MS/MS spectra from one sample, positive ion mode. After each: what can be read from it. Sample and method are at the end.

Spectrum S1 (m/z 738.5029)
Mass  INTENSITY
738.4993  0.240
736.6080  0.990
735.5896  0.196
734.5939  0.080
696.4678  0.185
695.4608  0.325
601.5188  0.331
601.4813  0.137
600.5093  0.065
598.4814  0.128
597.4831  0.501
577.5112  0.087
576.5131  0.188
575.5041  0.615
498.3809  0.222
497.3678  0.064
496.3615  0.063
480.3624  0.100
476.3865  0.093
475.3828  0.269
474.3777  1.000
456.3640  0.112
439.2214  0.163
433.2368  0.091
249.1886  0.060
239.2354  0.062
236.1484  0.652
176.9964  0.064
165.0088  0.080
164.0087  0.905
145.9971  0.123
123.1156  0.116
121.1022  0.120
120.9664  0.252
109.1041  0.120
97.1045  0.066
Fragment formulas: 695.4608 C37H69NaO8P+, 601.5188 C37H70NaO4+, 236.1484 C10H22NO5+, 164.0087 C2H8NNaO4P+. The ion is C39H74NNaO8P+. Likely class: Glycerophospholipids. Observed at 8.2 min.

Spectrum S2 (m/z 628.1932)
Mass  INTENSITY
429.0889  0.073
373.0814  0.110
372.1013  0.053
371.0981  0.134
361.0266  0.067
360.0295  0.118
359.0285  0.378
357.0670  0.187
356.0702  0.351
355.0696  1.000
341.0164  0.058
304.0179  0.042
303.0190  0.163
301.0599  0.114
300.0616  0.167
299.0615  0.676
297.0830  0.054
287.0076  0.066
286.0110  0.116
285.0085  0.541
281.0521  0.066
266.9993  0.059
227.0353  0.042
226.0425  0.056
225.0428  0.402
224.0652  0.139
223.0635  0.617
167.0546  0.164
Reads as siloxane background ion. Observed at 8.2 min.

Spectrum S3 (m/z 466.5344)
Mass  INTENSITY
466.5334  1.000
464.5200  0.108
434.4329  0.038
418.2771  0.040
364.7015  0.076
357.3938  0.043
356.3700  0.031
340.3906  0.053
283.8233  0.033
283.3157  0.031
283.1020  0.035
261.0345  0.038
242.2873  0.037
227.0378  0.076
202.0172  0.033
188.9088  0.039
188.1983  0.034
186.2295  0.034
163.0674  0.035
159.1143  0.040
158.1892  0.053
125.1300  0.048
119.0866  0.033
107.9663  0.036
Tentative composition C32H68N+. Observed at 8.8 min.

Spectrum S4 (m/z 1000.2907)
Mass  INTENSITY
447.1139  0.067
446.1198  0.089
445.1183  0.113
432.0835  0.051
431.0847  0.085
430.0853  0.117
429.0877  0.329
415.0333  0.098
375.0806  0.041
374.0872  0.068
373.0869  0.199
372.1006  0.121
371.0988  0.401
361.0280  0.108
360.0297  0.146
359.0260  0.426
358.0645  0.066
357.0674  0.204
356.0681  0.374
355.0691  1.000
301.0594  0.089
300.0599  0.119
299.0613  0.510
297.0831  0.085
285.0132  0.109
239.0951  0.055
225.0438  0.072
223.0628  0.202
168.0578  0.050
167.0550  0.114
Reads as siloxane background ion. Observed at 10.4 min.

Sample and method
MS platform: maXis
Run type: blank
Method: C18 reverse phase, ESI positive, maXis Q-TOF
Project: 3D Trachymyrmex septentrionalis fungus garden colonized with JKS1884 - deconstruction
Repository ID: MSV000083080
